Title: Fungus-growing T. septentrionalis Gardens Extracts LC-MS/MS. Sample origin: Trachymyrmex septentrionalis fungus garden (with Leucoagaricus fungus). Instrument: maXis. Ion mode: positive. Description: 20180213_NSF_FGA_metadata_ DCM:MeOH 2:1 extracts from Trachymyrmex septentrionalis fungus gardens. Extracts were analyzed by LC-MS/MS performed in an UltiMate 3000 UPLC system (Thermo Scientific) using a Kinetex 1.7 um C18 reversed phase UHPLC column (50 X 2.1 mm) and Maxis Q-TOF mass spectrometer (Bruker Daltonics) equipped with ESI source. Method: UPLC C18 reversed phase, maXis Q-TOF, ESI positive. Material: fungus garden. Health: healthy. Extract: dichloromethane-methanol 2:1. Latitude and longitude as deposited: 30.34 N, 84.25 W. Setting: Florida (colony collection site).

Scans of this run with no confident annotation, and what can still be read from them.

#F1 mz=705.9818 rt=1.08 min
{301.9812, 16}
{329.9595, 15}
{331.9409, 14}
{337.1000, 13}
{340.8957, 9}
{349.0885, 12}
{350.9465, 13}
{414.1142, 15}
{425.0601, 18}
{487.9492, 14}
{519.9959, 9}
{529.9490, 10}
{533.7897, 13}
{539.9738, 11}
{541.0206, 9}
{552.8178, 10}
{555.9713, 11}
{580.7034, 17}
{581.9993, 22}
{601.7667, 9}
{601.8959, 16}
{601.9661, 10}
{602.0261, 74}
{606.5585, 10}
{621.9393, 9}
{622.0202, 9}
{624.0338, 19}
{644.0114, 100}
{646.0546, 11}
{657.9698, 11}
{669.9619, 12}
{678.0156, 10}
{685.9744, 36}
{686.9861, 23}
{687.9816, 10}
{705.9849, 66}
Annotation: Neutral losses: HF to 685.9744, 2 H2O to 669.9619, C6H8O6 to 529.9490.

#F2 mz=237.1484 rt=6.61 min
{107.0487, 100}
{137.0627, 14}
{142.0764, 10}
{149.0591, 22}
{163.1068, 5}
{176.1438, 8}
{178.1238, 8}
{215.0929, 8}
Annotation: Formula candidates: C14H21O3+ (46% of fragment height). Assuming C14H21O3+: main product ions: 149.0591 C9H9O2+, 107.0487 C7H7O+.

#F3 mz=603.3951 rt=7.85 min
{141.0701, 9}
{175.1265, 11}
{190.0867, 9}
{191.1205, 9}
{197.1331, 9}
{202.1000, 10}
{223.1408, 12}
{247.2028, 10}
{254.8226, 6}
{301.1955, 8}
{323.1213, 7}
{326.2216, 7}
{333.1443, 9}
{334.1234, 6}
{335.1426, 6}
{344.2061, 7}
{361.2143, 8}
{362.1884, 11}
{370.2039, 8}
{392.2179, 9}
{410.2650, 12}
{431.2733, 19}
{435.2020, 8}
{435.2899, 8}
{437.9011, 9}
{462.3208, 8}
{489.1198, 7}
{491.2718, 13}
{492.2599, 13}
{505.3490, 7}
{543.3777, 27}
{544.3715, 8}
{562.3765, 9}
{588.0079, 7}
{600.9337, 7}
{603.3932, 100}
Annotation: Neutral losses: C2H4O2 to 543.3777. Low-mass fragments fit 141.0701 C11H9+.

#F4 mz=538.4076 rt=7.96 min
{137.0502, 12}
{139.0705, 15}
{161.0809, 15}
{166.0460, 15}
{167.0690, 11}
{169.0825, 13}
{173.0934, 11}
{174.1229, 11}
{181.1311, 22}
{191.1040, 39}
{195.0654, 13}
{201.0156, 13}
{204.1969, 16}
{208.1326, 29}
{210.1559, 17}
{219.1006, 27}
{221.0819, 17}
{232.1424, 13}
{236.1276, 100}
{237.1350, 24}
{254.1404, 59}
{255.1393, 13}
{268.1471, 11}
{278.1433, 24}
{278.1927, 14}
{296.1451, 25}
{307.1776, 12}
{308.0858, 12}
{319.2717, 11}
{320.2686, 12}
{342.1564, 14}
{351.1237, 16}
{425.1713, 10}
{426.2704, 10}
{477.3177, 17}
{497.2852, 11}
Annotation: Tentative composition C31H56NO6+.

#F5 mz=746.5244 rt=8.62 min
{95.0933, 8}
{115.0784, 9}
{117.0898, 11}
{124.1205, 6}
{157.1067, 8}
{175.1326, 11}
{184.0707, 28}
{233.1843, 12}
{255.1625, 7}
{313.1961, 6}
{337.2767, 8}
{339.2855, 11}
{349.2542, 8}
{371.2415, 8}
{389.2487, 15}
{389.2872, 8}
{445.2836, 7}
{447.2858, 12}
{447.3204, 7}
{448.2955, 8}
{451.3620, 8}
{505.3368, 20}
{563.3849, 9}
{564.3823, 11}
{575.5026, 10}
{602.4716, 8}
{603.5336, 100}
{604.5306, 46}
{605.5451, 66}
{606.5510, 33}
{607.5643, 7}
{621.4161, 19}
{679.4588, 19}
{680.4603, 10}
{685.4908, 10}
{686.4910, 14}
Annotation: Tentative composition C36H76NO14+. This spectrum alone may not be enough to confirm it.

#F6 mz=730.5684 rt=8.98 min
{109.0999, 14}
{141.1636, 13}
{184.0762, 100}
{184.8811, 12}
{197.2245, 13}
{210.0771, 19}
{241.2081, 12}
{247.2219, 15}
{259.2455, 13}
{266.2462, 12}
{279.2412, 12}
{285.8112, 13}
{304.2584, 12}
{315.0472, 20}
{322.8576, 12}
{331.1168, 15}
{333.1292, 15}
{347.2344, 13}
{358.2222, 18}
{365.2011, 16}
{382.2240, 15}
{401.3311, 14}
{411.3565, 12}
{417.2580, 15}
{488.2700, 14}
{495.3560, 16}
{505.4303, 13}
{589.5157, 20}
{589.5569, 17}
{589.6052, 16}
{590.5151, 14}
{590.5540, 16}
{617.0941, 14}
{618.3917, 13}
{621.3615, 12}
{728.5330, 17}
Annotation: Low-mass fragments fit 141.1636 C10H21+.

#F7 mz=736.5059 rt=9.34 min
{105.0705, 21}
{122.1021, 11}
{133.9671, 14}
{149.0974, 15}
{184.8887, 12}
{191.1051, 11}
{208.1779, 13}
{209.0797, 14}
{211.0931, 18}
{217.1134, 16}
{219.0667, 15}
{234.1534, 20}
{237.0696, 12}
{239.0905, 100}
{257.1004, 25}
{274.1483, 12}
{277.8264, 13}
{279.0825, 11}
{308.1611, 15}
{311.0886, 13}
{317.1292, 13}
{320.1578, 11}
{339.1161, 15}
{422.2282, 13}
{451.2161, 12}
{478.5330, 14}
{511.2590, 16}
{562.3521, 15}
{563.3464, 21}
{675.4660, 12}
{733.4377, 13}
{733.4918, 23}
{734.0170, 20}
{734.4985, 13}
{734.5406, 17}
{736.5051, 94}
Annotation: Low-mass fragments fit 149.0974 C10H13O+, 105.0705 C8H9+.

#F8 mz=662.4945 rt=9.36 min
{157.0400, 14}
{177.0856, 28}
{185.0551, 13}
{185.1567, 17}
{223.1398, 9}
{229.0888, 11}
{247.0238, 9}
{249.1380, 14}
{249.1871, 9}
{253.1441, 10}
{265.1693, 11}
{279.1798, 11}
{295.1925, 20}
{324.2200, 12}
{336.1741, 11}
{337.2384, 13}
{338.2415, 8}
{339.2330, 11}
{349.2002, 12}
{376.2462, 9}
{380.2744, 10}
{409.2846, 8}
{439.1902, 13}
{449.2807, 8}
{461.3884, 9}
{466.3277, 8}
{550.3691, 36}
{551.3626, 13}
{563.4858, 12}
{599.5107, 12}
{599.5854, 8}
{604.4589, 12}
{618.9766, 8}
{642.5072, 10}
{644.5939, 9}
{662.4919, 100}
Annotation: Tentative composition C37H69NNaO7+. This ion alone may not settle the call.
Assigned peaks: m/z 249.1380 C14H19NO3+• | m/z 249.1871 C16H25O2+ | m/z 253.1441 C14H21O4+ | m/z 265.1693 C15H23NO3+• | m/z 279.1798 C13H27O6+ | m/z 295.1925 C17H27O4+ | m/z 337.2384 C20H33O4+ | m/z 339.2330 C23H31O2+ | m/z 376.2462 C20H35NNaO4+ | m/z 409.2846 C23H39NO5+• | m/z 461.3884 C29H51NO3+• | m/z 550.3691 C29H53NNaO7+ loss of C8H16 | m/z 563.4858 C32H67O7+ loss of C5H2NNa | m/z 662.4919 precursor

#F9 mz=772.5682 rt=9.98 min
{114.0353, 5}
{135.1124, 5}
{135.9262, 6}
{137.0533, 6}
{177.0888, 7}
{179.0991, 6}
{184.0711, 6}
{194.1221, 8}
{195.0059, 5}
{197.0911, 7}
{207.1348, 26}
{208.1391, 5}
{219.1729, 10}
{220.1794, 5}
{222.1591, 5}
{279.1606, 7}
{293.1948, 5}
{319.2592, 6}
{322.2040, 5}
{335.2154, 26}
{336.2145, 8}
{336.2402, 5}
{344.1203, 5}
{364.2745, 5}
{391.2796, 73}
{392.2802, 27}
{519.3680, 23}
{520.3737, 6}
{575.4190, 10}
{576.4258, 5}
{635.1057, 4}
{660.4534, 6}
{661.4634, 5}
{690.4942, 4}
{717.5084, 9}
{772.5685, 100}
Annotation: Low-mass fragments fit 135.1124 C5H15N2O2+.

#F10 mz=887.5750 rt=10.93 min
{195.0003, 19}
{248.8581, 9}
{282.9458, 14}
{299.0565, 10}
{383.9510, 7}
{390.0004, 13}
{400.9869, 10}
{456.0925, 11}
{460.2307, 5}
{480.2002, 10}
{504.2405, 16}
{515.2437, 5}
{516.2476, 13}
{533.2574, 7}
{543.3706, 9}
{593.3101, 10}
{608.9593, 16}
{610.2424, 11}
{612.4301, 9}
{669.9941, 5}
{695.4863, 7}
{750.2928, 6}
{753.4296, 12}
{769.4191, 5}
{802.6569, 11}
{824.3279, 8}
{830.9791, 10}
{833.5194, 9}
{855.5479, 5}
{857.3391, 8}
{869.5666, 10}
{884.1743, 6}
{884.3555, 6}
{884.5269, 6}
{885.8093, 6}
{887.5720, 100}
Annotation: Neutral losses: H2O to 869.5666, CH4O to 855.5479.
